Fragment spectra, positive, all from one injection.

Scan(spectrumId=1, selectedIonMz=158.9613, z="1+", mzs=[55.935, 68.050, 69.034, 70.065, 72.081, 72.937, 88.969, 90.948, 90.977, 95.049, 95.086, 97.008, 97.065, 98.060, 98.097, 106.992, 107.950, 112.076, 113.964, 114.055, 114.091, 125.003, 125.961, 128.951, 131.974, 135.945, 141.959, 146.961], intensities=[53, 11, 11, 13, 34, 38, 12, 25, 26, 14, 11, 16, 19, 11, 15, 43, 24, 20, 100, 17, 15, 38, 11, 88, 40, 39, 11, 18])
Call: Reads as inorganic or metal-containing ion. Estimated probability 0.80. Retention time: 2.5 min.

Scan(spectrumId=2, selectedIonMz=175.0867, z="1+", mzs=[53.962, 67.004, 68.050, 72.081, 74.060, 80.050, 81.034, 97.065, 104.975, 108.044, 109.052, 117.070, 120.081, 125.003, 126.055, 127.050, 128.071, 128.951, 130.065, 133.927, 148.076, 149.023, 158.081, 158.118, 166.859, 175.087], intensities=[6, 5, 10, 10, 8, 93, 24, 12, 7, 14, 7, 9, 7, 16, 19, 7, 10, 14, 12, 7, 19, 14, 13, 8, 7, 100], label=["", "", "C4H6N+", "", "", "C5H6N+", "C5H5O+", "C6H9O+", "", "C6H6NO+", "", "C9H9+", "C8H10N+", "", "", "", "", "", "C9H8N+", "", "C9H10NO+", "", "", "", "", "precursor"])
Call: Ion formula probably C10H11N2O+. Estimated probability 0.81. Retention time: 2.3 min.

Scan(spectrumId=3, selectedIonMz=114.0915, z="1+", mzs=[53.039, 55.055, 55.935, 57.034, 58.066, 60.045, 67.055, 68.050, 69.034, 69.070, 70.065, 71.029, 71.050, 72.045, 72.081, 72.937, 79.054, 85.076, 86.060, 87.044, 90.948, 95.060, 96.044, 96.081, 97.029, 97.065, 98.096, 114.091], intensities=[2, 6, 2, 2, 4, 5, 3, 8, 7, 10, 13, 2, 2, 2, 32, 19, 5, 5, 8, 2, 7, 2, 2, 17, 4, 5, 3, 100], label=["C4H5+", "C4H7+", "", "C3H5O+", "C3H8N+", "C2H6NO+", "C5H7+", "C4H6N+", "C4H5O+", "C5H9+", "C4H8N+", "", "C4H7O+", "C3H6NO+", "C4H10N+", "", "C6H7+", "", "C4H8NO+", "", "", "", "", "C6H10N+", "", "C6H9O+", "", "precursor"])
Call: C6H12NO+; most likely C6H11NO as [M+H]+. No structure assigned. Estimated probability 0.79. Retention time: 2.2 min.
Possible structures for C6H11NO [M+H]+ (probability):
- 13% Caprolactam, OC1=NCCCCC1
- 5% 3-iminohexan-2-one, CCCC(=N)C(C)=O
- 82% something else

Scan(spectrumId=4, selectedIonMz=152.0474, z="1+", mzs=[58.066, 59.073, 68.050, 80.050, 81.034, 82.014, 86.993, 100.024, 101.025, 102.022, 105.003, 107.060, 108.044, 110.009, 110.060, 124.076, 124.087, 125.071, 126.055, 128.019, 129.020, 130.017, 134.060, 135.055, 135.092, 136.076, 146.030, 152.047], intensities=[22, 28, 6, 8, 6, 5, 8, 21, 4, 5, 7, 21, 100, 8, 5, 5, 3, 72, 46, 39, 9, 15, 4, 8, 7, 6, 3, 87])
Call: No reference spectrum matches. No formula scored well. Small ions: 108.044 C6H6NO+, 81.034 C5H5O+, 80.050 C5H6N+, 68.050 C4H6N+, 58.066 C3H8N+. Retention time: 2.3 min.

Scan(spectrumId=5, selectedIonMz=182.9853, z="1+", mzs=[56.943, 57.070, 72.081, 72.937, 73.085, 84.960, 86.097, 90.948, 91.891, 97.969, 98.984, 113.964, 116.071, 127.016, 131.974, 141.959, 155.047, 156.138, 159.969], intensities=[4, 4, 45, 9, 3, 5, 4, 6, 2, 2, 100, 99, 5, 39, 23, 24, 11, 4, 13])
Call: Reads as inorganic or metal-containing ion. Estimated probability 0.80. Retention time: 2.6 min.

Scan(spectrumId=6, selectedIonMz=130.0864, z="1+", mzs=[55.055, 56.050, 57.034, 57.070, 60.045, 67.055, 69.070, 74.097, 78.997, 83.049, 84.045, 84.081, 85.065, 86.060, 86.097, 87.004, 88.076, 88.953, 95.049, 97.008, 102.091, 106.963, 107.951, 112.076, 113.060, 113.964, 125.961, 130.086], intensities=[9, 10, 11, 10, 14, 18, 9, 12, 11, 25, 38, 69, 8, 12, 9, 31, 18, 59, 13, 17, 20, 12, 20, 48, 15, 33, 8, 100], label=["C4H7+", "C3H6N+", "C3H5O+", "C4H9+", "C2H6NO+", "C5H7+", "C5H9+", "C4H12N+", "", "C5H7O+", "C4H6NO+", "C5H10N+", "C5H9O+", "C4H8NO+", "C5H12N+", "", "C4H10NO+", "", "C6H7O+", "", "C5H12NO+", "", "", "C6H10NO+", "C6H9O2+", "", "", "precursor"])
Call: C6H12NO2+; most likely C6H11NO2 as [M+H]+. No structure assigned. Estimated probability 0.82. Retention time: 2.3 min.

Scan(spectrumId=7, selectedIonMz=199.1075, z="1+", mzs=[69.070, 71.049, 72.081, 74.097, 81.034, 85.029, 95.086, 100.076, 115.979, 118.014, 121.076, 121.101, 123.080, 126.092, 128.951, 135.081, 135.092, 135.117, 151.087, 154.086, 158.961, 163.087, 170.084, 171.092, 181.086, 181.097, 182.118, 199.108], intensities=[51, 37, 62, 65, 20, 38, 26, 31, 20, 18, 27, 26, 32, 21, 100, 21, 23, 19, 33, 38, 22, 52, 59, 35, 26, 50, 26, 86], label=["C5H9+", "C4H7O+", "C4H10N+", "C4H12N+", "C5H5O+", "C4H5O2+", "C7H11+", "C5H10NO+", "", "", "C7H9N2+", "", "C8H11O+", "C7H12NO+", "", "", "C8H11N2+", "", "C8H11N2O+", "C8H12NO2+", "", "C9H11N2O+", "", "", "", "C9H13N2O2+", "", "precursor"])
Call: Ion formula probably C9H15N2O3+. This scan alone may not settle the call. Estimated probability 0.88. Retention time: 2.5 min.
Possible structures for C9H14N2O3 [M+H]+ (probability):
- 27% Metharbital, CCC1(CC)C(=O)NC(=O)N(C)C1=O
- 3% CCC(O)(CO)c1nccnc1OC (in silico)
- 70% something else

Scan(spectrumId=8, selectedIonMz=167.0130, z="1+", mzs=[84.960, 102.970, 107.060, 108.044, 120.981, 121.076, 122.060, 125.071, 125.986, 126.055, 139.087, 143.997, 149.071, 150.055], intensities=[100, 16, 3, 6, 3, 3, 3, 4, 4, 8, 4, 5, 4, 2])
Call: Reads as calcium adduct ion (CaC5H7N2O2+). Estimated probability 0.65. Retention time: 2.2 min.

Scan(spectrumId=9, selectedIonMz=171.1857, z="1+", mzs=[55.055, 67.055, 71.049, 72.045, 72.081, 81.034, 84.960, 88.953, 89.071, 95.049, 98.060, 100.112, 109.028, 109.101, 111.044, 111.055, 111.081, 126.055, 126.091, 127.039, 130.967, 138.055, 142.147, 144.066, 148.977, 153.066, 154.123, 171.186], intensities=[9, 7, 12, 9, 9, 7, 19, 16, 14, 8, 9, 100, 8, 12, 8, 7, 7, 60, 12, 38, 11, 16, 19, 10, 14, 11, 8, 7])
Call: C10H23N2+; most likely C10H22N2 as [M+H]+. No structure assigned. Some main peaks are unassigned, so the spectrum may be mixed. Retention time: 2.2 min.

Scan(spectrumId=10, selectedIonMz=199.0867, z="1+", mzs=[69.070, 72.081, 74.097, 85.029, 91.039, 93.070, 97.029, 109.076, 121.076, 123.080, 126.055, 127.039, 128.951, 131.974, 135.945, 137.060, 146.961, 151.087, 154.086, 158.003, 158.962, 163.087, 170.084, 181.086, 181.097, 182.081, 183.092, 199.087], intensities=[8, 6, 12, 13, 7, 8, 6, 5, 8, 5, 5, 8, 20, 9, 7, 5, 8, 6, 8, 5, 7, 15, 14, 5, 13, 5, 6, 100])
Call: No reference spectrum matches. No formula scored well. Small ions: 123.080 C8H11O+, 121.076 C7H9N2+, 93.070 C7H9+, 72.081 C4H10N+, 69.070 C5H9+. Retention time: 2.2 min.

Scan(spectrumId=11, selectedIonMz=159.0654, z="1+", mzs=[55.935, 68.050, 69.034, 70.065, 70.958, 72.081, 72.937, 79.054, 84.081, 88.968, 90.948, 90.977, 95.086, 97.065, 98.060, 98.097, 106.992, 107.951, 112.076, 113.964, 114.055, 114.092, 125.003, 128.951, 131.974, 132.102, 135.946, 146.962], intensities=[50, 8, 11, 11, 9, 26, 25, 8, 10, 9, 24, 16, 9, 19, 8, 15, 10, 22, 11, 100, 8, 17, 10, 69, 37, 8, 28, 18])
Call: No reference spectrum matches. No formula scored well. Small ions: 114.055 C5H8NO2+, 98.060 C5H8NO+, 97.065 C6H9O+, 79.054 C6H7+, 69.034 C4H5O+, 68.050 C4H6N+. Retention time: 2.6 min.

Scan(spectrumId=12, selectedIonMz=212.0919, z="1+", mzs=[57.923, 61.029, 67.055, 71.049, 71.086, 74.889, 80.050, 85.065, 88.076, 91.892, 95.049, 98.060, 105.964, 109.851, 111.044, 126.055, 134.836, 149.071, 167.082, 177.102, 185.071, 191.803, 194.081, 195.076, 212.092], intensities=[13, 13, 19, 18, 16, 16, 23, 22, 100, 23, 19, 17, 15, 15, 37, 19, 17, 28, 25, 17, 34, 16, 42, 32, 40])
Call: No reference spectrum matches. Ranked ion formulas (unconfirmed): C10H14NO4+ 0.88. The first would be C10H13NO4 as [M+H]+. Under C10H14NO4+: fragments: 194.081 C10H12NO3+, 126.055 C6H8NO2+, 111.044 C6H7O2+, 98.060 C5H8NO+, 95.049 C6H7O+, 88.076 C4H10NO+, 85.065 C5H9O+, 80.050 C5H6N+, 71.086 C5H11+, 71.049 C4H7O+, 67.055 C5H7+, 61.029 C2H5O2+. Losses from the precursor: H2O to 194.081, C5H8O4 to 80.050. Retention time: 2.2 min.

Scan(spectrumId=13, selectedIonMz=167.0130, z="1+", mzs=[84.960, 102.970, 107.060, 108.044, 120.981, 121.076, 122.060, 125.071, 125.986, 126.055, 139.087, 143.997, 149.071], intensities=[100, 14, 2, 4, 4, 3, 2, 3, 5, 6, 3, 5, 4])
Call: Reads as calcium adduct ion (CaC5H7N2O2+). Estimated probability 0.65. Retention time: 2.5 min.

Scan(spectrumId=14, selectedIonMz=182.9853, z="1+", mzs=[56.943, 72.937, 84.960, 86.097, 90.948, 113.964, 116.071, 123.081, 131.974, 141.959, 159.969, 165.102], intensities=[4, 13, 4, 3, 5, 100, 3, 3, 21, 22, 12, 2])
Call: Reads as inorganic or metal-containing ion. Estimated probability 0.80. Retention time: 2.2 min.

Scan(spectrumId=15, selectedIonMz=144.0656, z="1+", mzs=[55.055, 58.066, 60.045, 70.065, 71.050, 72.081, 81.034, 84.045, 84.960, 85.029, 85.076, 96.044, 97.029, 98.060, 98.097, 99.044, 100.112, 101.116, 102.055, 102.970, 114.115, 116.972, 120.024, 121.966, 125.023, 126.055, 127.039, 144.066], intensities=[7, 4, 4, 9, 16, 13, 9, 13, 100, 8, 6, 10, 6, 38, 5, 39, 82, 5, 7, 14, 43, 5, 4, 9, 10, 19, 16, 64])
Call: The ion is C6H10NO3+. Retention time: 2.6 min.

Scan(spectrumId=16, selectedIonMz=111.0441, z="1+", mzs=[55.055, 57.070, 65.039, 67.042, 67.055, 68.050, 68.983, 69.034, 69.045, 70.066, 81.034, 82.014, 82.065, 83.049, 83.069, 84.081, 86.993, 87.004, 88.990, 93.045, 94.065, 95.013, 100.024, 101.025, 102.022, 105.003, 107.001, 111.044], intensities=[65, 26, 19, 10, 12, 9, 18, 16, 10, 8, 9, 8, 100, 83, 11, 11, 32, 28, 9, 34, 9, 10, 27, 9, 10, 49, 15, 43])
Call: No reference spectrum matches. No formula scored well. Losses from the precursor: CO to 83.049, C2H2O to 69.034, CO2 to 67.055, CH2O2 to 65.039. Small ions: 95.013 C5H3O2+, 83.049 C5H7O+, 81.034 C5H5O+, 69.045 C3H5N2+, 69.034 C4H5O+, 67.055 C5H7+, 65.039 C5H5+. Retention time: 2.3 min.

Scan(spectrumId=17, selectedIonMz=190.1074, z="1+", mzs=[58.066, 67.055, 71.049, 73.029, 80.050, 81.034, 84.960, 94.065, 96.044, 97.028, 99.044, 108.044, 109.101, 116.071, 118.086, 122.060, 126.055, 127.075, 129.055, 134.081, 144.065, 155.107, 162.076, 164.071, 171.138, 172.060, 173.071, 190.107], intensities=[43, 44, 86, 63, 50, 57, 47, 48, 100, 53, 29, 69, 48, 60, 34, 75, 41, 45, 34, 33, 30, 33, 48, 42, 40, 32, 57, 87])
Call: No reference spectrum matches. Ranked ion formulas (unconfirmed): C8H16NO4+ 0.67. Under C8H16NO4+: main product ions: 162.076 C6H12NO4+, 144.065 C6H10NO3+, 134.081 C5H12NO3+, 129.055 C6H9O3+, 127.075 C7H11O2+, 126.055 C6H8NO2+, 122.060 C7H8NO+, 118.086 C5H12NO2+, 116.071 C5H10NO2+, 108.044 C6H6NO+, 99.044 C5H7O2+, 97.028 C5H5O2+, 96.044 C5H6NO+, 94.065 C6H8N+, 81.034 C5H5O+, 80.050 C5H6N+, 73.029 C3H5O2+, 71.049 C4H7O+, 67.055 C5H7+, 58.066 C3H8N+. Losses from the precursor: C2H4 to 162.076, C2H6O to 144.065, C3H9NO2 to 99.044, C5H8O4 to 58.066. Retention time: 2.3 min.

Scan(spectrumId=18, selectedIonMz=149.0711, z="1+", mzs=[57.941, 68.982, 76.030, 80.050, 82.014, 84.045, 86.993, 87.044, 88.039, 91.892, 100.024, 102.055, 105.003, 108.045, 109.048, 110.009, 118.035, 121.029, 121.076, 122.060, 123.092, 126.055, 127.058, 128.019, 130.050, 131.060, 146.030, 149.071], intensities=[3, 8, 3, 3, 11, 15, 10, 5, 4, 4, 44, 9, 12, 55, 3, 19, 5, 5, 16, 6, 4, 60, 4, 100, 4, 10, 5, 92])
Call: Ion formula probably C8H9N2O+. This scan alone may not settle the call. Some main peaks are unassigned, so the spectrum may be mixed. Retention time: 2.5 min.

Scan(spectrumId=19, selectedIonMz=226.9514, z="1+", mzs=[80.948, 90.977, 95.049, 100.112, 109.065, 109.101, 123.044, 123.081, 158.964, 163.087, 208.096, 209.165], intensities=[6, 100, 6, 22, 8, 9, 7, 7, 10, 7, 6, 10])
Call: Reads as salt cluster ion (C3H3O6Na4+). Estimated probability 0.97. Retention time: 2.5 min.

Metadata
Species: Homo sapiens
Acquired on: Q Exactive
Sample metadata: material: human milk
